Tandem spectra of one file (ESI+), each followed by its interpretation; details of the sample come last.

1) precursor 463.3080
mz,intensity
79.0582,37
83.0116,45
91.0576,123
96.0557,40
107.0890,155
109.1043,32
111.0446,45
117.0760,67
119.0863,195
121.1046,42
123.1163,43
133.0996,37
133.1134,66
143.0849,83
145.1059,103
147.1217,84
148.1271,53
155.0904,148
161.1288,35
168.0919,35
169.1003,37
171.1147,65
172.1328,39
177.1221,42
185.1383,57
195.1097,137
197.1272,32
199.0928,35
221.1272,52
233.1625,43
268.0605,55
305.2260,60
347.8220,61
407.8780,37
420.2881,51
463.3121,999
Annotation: Small ions: 119.0863 C9H11+, 96.0557 C4H6N3+. Observed at 419 s.

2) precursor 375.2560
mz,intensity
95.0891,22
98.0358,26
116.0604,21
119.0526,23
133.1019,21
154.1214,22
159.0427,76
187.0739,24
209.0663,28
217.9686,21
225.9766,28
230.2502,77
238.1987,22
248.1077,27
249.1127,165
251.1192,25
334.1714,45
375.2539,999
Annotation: Ion formula probably C23H35O4+. Observed at 419 s.

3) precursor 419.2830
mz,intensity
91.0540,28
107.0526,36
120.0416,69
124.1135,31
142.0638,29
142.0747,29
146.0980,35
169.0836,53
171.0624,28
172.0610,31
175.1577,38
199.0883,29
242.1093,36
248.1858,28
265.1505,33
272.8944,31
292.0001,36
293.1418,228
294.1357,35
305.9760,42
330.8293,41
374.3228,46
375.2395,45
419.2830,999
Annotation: Ion formula probably C25H39O5+. This scan alone may not settle the call. Observed at 422 s.

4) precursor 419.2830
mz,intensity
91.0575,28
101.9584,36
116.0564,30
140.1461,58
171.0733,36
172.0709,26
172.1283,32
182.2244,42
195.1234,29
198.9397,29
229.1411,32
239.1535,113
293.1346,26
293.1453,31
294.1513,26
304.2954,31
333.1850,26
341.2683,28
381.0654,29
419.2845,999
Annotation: Ion formula probably C25H39O5+. This scan alone may not settle the call. Observed at 424 s.

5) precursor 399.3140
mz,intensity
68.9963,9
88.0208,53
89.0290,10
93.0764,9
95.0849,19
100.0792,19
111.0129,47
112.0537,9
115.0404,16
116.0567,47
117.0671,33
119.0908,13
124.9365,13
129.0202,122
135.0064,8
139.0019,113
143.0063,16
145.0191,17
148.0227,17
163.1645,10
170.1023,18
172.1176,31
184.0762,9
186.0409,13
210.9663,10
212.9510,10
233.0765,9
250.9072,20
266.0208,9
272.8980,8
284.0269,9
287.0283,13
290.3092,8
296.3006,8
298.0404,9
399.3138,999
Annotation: Small ions: 117.0671 C4H9N2O2+, 115.0404 C5H7O3+. Observed at 481 s.

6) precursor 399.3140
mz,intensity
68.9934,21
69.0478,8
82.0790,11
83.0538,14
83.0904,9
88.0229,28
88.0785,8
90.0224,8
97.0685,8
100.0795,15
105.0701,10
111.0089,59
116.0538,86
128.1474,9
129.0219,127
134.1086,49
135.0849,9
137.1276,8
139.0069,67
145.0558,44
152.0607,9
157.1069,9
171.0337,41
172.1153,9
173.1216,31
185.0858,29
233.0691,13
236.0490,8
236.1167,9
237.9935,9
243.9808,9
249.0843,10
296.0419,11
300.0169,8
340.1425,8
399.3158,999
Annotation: Small ions: 111.0089 C5H3O3+, 105.0701 C8H9+. Observed at 481 s.

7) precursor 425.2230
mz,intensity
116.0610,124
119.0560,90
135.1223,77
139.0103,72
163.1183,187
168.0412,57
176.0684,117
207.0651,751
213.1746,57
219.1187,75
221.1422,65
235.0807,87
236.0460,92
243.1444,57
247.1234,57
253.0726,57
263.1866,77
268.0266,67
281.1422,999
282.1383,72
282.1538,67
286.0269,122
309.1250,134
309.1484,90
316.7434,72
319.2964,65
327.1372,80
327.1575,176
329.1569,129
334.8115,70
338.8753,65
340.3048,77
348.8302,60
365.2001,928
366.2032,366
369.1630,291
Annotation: Mass differences fit C2H4O2 to 365.2001. Small ions: 168.0412 C6H6N3O3+. Observed at 482 s.

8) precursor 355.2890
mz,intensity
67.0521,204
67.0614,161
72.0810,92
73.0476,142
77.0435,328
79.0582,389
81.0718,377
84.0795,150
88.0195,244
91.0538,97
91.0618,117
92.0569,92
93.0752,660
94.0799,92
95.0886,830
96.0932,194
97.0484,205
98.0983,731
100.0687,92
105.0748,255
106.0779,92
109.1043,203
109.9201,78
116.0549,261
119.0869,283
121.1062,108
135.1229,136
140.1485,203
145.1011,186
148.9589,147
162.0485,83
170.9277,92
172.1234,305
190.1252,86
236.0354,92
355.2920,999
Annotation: Small ions: 119.0869 C9H11+, 72.0810 C4H10N+. Observed at 483 s.

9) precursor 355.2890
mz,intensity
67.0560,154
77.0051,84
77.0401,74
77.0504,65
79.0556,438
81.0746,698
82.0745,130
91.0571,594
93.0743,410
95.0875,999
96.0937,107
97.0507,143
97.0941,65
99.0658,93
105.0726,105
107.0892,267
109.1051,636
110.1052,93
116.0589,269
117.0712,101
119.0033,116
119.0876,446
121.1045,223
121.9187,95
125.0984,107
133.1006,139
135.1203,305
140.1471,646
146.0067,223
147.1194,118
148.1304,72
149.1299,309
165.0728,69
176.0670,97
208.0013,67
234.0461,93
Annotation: Small ions: 149.1299 C6H17N2O2+, 117.0712 C9H9+. Observed at 483 s.

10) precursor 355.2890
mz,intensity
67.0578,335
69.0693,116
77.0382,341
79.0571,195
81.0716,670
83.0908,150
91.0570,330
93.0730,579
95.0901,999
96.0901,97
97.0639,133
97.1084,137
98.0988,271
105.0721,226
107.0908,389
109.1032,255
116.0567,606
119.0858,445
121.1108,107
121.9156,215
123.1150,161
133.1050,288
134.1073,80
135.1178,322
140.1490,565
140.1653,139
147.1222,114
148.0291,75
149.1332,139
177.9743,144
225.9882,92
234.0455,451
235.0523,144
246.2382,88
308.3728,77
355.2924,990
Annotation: Small ions: 149.1332 C11H17+, 135.1178 C10H15+, 119.0858 C9H11+. Observed at 484 s.

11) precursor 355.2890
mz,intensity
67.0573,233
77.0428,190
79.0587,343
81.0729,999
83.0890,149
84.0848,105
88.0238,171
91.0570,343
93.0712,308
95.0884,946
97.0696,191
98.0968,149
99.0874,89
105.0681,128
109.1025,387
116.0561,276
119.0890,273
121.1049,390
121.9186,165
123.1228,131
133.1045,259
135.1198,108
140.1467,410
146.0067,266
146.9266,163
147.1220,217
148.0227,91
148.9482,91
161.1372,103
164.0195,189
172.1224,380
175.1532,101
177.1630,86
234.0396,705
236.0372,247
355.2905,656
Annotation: Small ions: 109.1025 C8H13+, 98.0968 C6H12N+, 93.0712 C7H9+. Observed at 484 s.

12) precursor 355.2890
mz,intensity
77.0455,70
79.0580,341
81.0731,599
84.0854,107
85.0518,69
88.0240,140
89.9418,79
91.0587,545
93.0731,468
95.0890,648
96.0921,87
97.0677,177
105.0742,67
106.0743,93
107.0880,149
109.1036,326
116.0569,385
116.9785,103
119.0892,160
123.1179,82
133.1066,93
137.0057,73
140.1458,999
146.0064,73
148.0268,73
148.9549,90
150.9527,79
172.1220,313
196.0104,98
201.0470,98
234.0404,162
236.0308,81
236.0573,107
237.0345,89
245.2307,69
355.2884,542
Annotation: Ion formula probably C21H39O4+. This scan alone may not settle the call. Some main peaks are unassigned, so the spectrum may be mixed. Observed at 485 s.

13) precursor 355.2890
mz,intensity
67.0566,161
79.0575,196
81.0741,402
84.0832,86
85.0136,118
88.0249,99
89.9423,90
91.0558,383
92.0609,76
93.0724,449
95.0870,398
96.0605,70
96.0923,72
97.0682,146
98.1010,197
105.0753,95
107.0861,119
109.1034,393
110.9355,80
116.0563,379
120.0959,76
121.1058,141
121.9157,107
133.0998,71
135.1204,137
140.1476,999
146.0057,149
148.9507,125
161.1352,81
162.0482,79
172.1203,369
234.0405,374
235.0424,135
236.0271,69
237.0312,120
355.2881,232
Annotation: Ion formula probably C21H39O4+. This scan alone may not settle the call. Some main peaks are unassigned, so the spectrum may be mixed. Observed at 485 s.

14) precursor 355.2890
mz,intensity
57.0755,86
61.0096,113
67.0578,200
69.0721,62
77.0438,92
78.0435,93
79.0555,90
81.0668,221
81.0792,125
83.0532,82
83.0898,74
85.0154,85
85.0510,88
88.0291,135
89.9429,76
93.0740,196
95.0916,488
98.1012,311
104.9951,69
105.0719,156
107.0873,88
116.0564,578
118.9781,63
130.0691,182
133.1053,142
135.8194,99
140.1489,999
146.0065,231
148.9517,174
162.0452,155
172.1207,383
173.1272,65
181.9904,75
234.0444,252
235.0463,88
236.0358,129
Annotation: Ion formula probably C21H39O4+. This scan alone may not settle the call. Some main peaks are unassigned, so the spectrum may be mixed. Observed at 486 s.

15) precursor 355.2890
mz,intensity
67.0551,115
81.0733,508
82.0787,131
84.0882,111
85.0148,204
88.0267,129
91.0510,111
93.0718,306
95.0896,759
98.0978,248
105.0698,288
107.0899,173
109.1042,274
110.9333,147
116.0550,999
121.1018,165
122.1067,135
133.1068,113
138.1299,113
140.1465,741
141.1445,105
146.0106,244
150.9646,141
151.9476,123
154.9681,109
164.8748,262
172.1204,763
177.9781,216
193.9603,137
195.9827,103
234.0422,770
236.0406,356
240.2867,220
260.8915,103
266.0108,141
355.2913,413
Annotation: Ion formula probably C21H39O4+. This scan alone may not settle the call. Some main peaks are unassigned, so the spectrum may be mixed. Observed at 486 s.

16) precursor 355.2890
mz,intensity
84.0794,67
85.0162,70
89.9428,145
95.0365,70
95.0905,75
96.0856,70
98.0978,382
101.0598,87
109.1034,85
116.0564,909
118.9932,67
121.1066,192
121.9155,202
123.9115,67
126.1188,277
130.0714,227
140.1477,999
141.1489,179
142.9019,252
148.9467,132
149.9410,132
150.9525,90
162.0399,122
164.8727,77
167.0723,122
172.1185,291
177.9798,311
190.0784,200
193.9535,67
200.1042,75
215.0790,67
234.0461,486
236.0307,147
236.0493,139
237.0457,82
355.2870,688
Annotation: Ion formula probably C21H39O4+. This scan alone may not settle the call. Some main peaks are unassigned, so the spectrum may be mixed. Observed at 488 s.

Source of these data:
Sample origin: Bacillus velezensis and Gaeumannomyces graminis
Mass spectrometer: Xevo G2 Q-Tof
Preparation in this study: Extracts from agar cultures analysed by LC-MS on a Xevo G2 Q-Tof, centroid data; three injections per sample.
Sample: treatment: co-culture with G. graminis; setting: co-culture zone, pathogen side
Project: Cocultivos B. velezensis contra patogenos B. glumae, G. graminis y R. solani
Repository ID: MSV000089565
